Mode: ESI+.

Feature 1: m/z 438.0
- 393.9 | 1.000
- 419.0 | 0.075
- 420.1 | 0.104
Reads as inorganic or metal-containing ion. A better scan would help confirm this. Retention 652 s. Energy setting: 35.

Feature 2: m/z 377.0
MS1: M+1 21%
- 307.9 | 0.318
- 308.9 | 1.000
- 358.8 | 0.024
Reads as inorganic or metal-containing ion. A better scan would help confirm this. Retention 652 s. Energy setting: 35.

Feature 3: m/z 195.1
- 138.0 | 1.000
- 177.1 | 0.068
Ion formula probably C8H11N4O2+. A better scan would help confirm this. Retention 653 s. Energy setting: 35.

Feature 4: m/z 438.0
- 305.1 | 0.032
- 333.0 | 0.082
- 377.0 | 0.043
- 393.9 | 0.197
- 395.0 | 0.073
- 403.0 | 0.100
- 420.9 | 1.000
Reads as inorganic or metal-containing ion. A better scan would help confirm this. Retention 654 s. Energy setting: 35.

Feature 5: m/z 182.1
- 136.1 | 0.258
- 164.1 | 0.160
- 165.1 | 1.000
Ion formula probably C9H12NO3+. A better scan would help confirm this. Retention 654 s. Energy setting: 35.

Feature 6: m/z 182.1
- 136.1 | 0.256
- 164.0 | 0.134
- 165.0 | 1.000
Ion formula probably C9H12NO3+. A better scan would help confirm this. Retention 655 s. Energy setting: 35.

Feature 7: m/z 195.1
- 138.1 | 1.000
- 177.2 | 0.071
Ion formula probably C8H11N4O2+. A better scan would help confirm this. Retention 655 s. Energy setting: 35.

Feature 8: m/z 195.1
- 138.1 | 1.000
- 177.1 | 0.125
Ion formula probably C8H11N4O2+. A better scan would help confirm this. Retention 657 s. Energy setting: 35.

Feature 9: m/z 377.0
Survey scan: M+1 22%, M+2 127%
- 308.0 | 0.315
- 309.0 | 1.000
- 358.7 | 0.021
Reads as inorganic or metal-containing ion. A better scan would help confirm this. Retention 657 s. Energy setting: 35.

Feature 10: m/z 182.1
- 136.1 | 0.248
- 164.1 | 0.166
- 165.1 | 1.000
Ion formula probably C9H12NO3+. Retention 659 s. Energy setting: 35.

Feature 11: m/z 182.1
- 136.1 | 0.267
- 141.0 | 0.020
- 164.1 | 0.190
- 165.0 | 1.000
Ion formula probably C9H12NO3+. A better scan would help confirm this. Retention 660 s. Energy setting: 35.

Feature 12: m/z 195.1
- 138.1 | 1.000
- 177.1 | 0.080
Ion formula probably C8H11N4O2+. A better scan would help confirm this. Retention 662 s. Energy setting: 35.

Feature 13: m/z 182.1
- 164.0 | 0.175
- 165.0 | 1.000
Ion formula probably C9H12NO3+. A better scan would help confirm this. Retention 664 s. Energy setting: 35.

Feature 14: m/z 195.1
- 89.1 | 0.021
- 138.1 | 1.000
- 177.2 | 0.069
Ion formula probably C8H11N4O2+. A better scan would help confirm this. Retention 665 s. Energy setting: 35.

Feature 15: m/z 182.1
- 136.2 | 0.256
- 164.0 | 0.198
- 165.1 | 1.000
Composition C9H12NO3+; not identified further. A better scan would help confirm this. Retention 666 s. Energy setting: 35.

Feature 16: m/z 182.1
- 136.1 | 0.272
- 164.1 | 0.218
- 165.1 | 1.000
Composition C9H12NO3+; not identified further. A better scan would help confirm this. Retention 667 s. Energy setting: 35.

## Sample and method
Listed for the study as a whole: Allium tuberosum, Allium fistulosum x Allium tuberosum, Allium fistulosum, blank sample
Instrument: LTQ-FT (Thermo Fisher Scientific)
Sample: cultivar: Kinumidori; organism: Allium tuberosum; tissue: leaf
Study: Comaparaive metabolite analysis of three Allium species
